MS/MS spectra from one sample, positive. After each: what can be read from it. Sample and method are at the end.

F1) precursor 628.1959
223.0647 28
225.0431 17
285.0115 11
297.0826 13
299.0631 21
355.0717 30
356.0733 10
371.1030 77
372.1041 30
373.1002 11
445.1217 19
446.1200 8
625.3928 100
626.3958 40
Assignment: Reads as siloxane background ion. A better scan would help confirm this. It comes off at 11.3 min.

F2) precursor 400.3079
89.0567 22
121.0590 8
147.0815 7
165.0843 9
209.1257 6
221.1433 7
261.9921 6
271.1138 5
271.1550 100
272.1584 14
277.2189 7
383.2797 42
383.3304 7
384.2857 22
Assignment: Losses from the precursor: NH3 to 383.2797. Tentatively Triton X-45(n=4), CC(C)(C)CC(C)(C)c1ccc(OCCOCCOCCOCCO)cc1 (C22H38O5, [M+NH4]+). Class: Benzene and substituted derivatives. A better scan would help confirm this. It comes off at 11.3 min.
Chance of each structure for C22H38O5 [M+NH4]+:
52% Triton X-45(n=4), CC(C)(C)CC(C)(C)c1ccc(OCCOCCOCCOCCO)cc1
48% not listed

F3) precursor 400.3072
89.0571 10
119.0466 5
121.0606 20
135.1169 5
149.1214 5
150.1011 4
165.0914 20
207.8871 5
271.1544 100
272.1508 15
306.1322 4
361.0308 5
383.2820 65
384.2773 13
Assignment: Losses from the precursor: NH3 to 383.2820. Ion formula probably C22H42NO5+. A better scan would help confirm this. It comes off at 11.3 min.
Chance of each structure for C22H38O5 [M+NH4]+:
19% Unoprostone, CCCCCCCC(=O)CCC1C(O)CC(O)C1CC=CCCCC(=O)O
81% not listed

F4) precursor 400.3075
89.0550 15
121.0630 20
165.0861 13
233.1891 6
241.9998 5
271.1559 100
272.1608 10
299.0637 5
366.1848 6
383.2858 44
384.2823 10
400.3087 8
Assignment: The ion is C22H42NO5+. A better scan would help confirm this. It comes off at 11.4 min.

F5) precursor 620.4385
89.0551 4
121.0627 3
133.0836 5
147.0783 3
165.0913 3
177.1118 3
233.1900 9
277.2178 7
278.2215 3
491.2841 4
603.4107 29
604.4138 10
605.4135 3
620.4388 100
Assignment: Losses from the precursor: NH3 to 603.4107. Fragments: 603.4107 C32H59O10+, 233.1900 C16H25O+. Tentatively Igepal CA, CC(C)(C)CC(C)(C)c1ccc(OCCOCCOCCOCCOCCOCCOCCOCCOCCO)cc1 (C32H58O10, [M+NH4]+). Class: Benzene and substituted derivatives. It comes off at 11.4 min.
Chance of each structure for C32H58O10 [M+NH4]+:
59% Igepal CA, CC(C)(C)CC(C)(C)c1ccc(OCCOCCOCCOCCOCCOCCOCCOCCOCCO)cc1
13% CCCCCCCCc1ccc(OCCOCCOCCOCCOCCOCCOCCOCCOCCO)cc1
28% not listed

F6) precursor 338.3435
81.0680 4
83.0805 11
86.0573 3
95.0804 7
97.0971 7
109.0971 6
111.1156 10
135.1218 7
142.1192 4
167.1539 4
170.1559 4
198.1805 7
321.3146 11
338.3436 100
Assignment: Losses from the precursor: NH3 to 321.3146. Fragment formulas: 321.3146 C22H41O+, 111.1156 C8H15+. Tentatively the lipid FA 22:1 amide (C22H43NO, [M+H]+). It comes off at 11.4 min.

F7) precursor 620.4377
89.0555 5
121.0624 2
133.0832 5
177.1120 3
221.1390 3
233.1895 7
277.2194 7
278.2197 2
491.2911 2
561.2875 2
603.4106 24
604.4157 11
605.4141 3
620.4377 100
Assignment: Losses from the precursor: NH3 to 603.4106. Tentatively Igepal CA, CC(C)(C)CC(C)(C)c1ccc(OCCOCCOCCOCCOCCOCCOCCOCCOCCO)cc1 (C32H58O10, [M+NH4]+). It comes off at 11.4 min.
Chance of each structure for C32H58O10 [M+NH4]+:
58% Igepal CA, CC(C)(C)CC(C)(C)c1ccc(OCCOCCOCCOCCOCCOCCOCCOCCOCCO)cc1
13% CCCCCCCCc1ccc(OCCOCCOCCOCCOCCOCCOCCOCCOCCO)cc1
29% not listed

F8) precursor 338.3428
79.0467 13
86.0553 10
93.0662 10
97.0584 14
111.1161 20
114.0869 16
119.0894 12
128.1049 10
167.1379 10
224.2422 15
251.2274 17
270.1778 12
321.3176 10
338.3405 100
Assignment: Losses from the precursor: NH3 to 321.3176. The ion is C22H44NO+. A better scan would help confirm this. It comes off at 11.4 min.

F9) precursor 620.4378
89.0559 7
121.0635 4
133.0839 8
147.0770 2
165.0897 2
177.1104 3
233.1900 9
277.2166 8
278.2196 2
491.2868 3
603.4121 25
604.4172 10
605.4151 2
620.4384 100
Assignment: Losses from the precursor: NH3 to 603.4121. Main product ions: 603.4121 C32H59O10+, 233.1900 C16H25O+. Tentatively Igepal CA, CC(C)(C)CC(C)(C)c1ccc(OCCOCCOCCOCCOCCOCCOCCOCCOCCO)cc1 (C32H58O10, [M+NH4]+). It comes off at 11.4 min.
Chance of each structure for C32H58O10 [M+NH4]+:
59% Igepal CA, CC(C)(C)CC(C)(C)c1ccc(OCCOCCOCCOCCOCCOCCOCCOCCOCCO)cc1
13% CCCCCCCCc1ccc(OCCOCCOCCOCCOCCOCCOCCOCCOCCO)cc1
28% not listed

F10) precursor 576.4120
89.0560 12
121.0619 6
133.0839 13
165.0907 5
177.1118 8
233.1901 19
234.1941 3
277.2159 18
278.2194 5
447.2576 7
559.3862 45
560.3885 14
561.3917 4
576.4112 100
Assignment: Losses from the precursor: NH3 to 559.3862. Assigned ions: 559.3862 C30H55O9+, 447.2576 C22H39O9+, 277.2159 C18H29O2+, 233.1901 C16H25O+, 177.1118 C8H17O4+, 133.0839 C6H13O3+. Likely Anapoe-X-114, CC(C)(C)CC(C)(C)c1ccc(OCCOCCOCCOCCOCCOCCOCCOCCO)cc1 (C30H54O9, [M+NH4]+). Class: Benzene and substituted derivatives. It comes off at 11.4 min.
Chance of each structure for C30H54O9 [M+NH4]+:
74% Anapoe-X-114, CC(C)(C)CC(C)(C)c1ccc(OCCOCCOCCOCCOCCOCCOCCOCCO)cc1
4% CCCCCCCCc1ccc(OCCOCCOCCOCCOCCOCCOCCOCCO)cc1
22% not listed

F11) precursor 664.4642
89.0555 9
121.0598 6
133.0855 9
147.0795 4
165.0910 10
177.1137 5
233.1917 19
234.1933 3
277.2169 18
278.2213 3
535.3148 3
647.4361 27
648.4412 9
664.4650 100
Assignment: Losses from the precursor: NH3 to 647.4361. Tentatively Oxtoxynol-10, CC(C)(C)CC(C)(C)c1ccc(OCCOCCOCCOCCOCCOCCOCCOCCOCCOCCO)cc1 (C34H62O11, [M+NH4]+). Class: Benzene and substituted derivatives. It comes off at 11.4 min.
Chance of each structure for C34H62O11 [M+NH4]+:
59% Oxtoxynol-10, CC(C)(C)CC(C)(C)c1ccc(OCCOCCOCCOCCOCCOCCOCCOCCOCCOCCO)cc1
10% CCCCCCCCc1ccc(OCCOCCOCCOCCOCCOCCOCCOCCOCCOCCO)cc1
4% CCCCCC(C)(C)c1ccc(OCCOCCOCCOCCOCCOCCOCCOCCOCCOCCO)cc1
27% not listed

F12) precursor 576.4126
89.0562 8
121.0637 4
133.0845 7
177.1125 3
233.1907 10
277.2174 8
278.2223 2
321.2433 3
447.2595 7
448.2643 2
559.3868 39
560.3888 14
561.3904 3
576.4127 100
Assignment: Losses from the precursor: NH3 to 559.3868. Likely Anapoe-X-114, CC(C)(C)CC(C)(C)c1ccc(OCCOCCOCCOCCOCCOCCOCCOCCO)cc1 (C30H54O9, [M+NH4]+). Class: Benzene and substituted derivatives. It comes off at 11.4 min.
Chance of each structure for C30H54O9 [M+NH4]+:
75% Anapoe-X-114, CC(C)(C)CC(C)(C)c1ccc(OCCOCCOCCOCCOCCOCCOCCOCCO)cc1
4% CCCCCCCCc1ccc(OCCOCCOCCOCCOCCOCCOCCOCCO)cc1
21% not listed

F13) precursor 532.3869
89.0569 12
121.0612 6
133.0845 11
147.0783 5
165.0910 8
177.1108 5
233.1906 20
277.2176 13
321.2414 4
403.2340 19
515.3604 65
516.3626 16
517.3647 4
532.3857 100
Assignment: Losses from the precursor: NH3 to 515.3604. Likely CC(C)(C)CC(C)(C)c1ccc(OCCOCCOCCOCCOCCOCCOCCO)cc1 (C28H50O8, [M+NH4]+). It comes off at 11.4 min.
Chance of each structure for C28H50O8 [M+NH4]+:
76% CC(C)(C)CC(C)(C)c1ccc(OCCOCCOCCOCCOCCOCCOCCO)cc1
4% CCCCCC(C)(C)c1ccc(OCCOCCOCCOCCOCCOCCOCCO)cc1
20% not listed

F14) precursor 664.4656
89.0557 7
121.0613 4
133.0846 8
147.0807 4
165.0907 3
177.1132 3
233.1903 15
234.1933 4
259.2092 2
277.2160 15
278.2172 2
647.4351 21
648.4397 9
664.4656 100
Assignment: Losses from the precursor: NH3 to 647.4351. Tentatively Oxtoxynol-10, CC(C)(C)CC(C)(C)c1ccc(OCCOCCOCCOCCOCCOCCOCCOCCOCCOCCO)cc1 (C34H62O11, [M+NH4]+). Class: Benzene and substituted derivatives. It comes off at 11.4 min.
Chance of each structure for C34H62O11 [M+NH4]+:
59% Oxtoxynol-10, CC(C)(C)CC(C)(C)c1ccc(OCCOCCOCCOCCOCCOCCOCCOCCOCCOCCO)cc1
10% CCCCCCCCc1ccc(OCCOCCOCCOCCOCCOCCOCCOCCOCCOCCO)cc1
4% CCCCCC(C)(C)c1ccc(OCCOCCOCCOCCOCCOCCOCCOCCOCCOCCO)cc1
27% not listed

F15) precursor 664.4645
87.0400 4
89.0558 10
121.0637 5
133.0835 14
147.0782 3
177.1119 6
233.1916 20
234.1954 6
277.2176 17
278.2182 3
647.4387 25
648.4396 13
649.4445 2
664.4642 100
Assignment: Losses from the precursor: NH3 to 647.4387. Tentatively Oxtoxynol-10, CC(C)(C)CC(C)(C)c1ccc(OCCOCCOCCOCCOCCOCCOCCOCCOCCOCCO)cc1 (C34H62O11, [M+NH4]+). Class: Benzene and substituted derivatives. It comes off at 11.5 min.
Chance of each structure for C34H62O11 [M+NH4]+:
59% Oxtoxynol-10, CC(C)(C)CC(C)(C)c1ccc(OCCOCCOCCOCCOCCOCCOCCOCCOCCOCCO)cc1
10% CCCCCCCCc1ccc(OCCOCCOCCOCCOCCOCCOCCOCCOCCOCCO)cc1
4% CCCCCC(C)(C)c1ccc(OCCOCCOCCOCCOCCOCCOCCOCCOCCOCCO)cc1
27% not listed

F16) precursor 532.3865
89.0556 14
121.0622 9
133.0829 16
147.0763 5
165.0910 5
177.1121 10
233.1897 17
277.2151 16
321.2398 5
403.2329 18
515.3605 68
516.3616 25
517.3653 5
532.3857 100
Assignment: Losses from the precursor: NH3 to 515.3605. Fragments: 515.3605 C28H51O8+, 403.2329 C20H35O8+. Likely CC(C)(C)CC(C)(C)c1ccc(OCCOCCOCCOCCOCCOCCOCCO)cc1 (C28H50O8, [M+NH4]+). Class: Benzene and substituted derivatives. It comes off at 11.5 min.
Chance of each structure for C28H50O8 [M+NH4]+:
76% CC(C)(C)CC(C)(C)c1ccc(OCCOCCOCCOCCOCCOCCOCCO)cc1
4% CCCCCC(C)(C)c1ccc(OCCOCCOCCOCCOCCOCCOCCO)cc1
20% not listed

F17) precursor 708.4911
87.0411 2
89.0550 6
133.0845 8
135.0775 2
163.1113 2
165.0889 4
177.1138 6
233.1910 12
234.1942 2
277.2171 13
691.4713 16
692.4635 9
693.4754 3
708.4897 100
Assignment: Fragment formulas: 277.2171 C18H29O2+, 233.1910 C16H25O+, 165.0889 C10H13O2+, 163.1113 C11H15O+, 133.0845 C6H13O3+. The ion is C36H70NO12+. It comes off at 11.5 min.

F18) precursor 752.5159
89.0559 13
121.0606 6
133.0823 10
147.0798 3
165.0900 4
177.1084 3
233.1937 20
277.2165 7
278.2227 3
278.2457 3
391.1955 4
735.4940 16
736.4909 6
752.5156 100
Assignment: Ion formula probably C38H74NO13+. It comes off at 11.5 min.

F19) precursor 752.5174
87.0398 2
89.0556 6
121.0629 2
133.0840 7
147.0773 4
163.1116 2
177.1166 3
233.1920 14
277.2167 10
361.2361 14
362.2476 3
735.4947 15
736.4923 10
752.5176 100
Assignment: Ion formula probably C38H74NO13+. It comes off at 11.5 min.

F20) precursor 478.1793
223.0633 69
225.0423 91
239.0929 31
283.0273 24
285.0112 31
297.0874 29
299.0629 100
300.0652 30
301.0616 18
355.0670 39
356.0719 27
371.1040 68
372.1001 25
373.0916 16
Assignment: Reads as siloxane background ion. A better scan would help confirm this. It comes off at 11.5 min.

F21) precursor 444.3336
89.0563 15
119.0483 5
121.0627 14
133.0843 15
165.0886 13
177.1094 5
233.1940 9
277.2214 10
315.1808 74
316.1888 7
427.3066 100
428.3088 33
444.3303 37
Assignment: Losses from the precursor: NH3 to 427.3066. Assigned ions: 427.3066 C24H43O6+, 315.1808 C16H27O6+. Likely CC(C)(C)CC(C)(C)c1ccc(OCCOCCOCCOCCOCCO)cc1 (C24H42O6, [M+NH4]+). Class: Benzene and substituted derivatives. It comes off at 11.5 min.
Chance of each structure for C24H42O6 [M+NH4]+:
74% CC(C)(C)CC(C)(C)c1ccc(OCCOCCOCCOCCOCCO)cc1
5% CCCCCC(C)(C)c1ccc(OCCOCCOCCOCCOCCO)cc1
21% not listed

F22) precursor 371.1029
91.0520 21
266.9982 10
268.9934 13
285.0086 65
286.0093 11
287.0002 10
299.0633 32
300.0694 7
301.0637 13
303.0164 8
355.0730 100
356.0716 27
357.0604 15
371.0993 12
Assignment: Reads as siloxane background ion. It comes off at 11.5 min.

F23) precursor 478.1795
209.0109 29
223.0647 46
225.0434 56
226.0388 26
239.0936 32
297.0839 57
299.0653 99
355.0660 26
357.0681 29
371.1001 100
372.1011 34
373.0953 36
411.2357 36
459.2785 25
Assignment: Reads as siloxane background ion. It comes off at 11.5 min.

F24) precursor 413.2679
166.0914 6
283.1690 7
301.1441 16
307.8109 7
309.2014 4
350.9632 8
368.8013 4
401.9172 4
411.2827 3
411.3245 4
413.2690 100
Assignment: The ion is C24H38NaO4+. A better scan would help confirm this. It comes off at 11.5 min.

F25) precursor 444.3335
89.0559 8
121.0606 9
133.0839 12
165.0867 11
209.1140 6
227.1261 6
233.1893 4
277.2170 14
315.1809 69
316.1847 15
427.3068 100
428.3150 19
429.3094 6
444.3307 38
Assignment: Losses from the precursor: NH3 to 427.3068. Assigned ions: 427.3068 C24H43O6+, 315.1809 C16H27O6+, 233.1893 C16H25O+, 227.1261 C12H19O4+. Likely CC(C)(C)CC(C)(C)c1ccc(OCCOCCOCCOCCOCCO)cc1 (C24H42O6, [M+NH4]+). It comes off at 11.6 min.
Chance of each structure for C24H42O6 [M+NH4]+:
74% CC(C)(C)CC(C)(C)c1ccc(OCCOCCOCCOCCOCCO)cc1
5% CCCCCC(C)(C)c1ccc(OCCOCCOCCOCCOCCO)cc1
21% not listed

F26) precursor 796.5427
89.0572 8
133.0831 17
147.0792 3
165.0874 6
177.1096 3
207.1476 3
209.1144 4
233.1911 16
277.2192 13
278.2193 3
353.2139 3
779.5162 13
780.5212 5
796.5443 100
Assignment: Losses from the precursor: NH3 to 779.5162. Ion formula probably C40H78NO14+. A better scan would help confirm this. It comes off at 11.6 min.

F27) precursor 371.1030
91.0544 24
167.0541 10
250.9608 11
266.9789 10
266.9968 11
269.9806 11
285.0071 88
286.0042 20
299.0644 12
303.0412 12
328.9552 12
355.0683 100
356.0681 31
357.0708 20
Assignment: Reads as siloxane background ion. It comes off at 11.6 min.

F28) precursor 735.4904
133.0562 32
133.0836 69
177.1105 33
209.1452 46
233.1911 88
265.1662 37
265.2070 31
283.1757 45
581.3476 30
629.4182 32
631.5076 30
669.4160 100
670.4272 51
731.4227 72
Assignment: Ion formula probably C38H71O13+. A better scan would help confirm this. It comes off at 11.6 min.

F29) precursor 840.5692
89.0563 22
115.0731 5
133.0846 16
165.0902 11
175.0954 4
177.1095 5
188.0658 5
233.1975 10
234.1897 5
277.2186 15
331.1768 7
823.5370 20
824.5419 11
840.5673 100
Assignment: Losses from the precursor: NH3 to 823.5370. The ion is C42H82NO15+. A better scan would help confirm this. It comes off at 11.6 min.

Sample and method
Organism or sample type: Citrus sinensis
Acquired on: maXis 4G
Study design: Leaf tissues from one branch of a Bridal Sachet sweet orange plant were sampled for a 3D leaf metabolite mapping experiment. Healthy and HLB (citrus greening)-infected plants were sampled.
Material: leaf
Extract: ethanol (100%)
Title: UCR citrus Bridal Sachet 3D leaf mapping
Keywords: citrus, orange, HLB, greening, leaf
MassIVE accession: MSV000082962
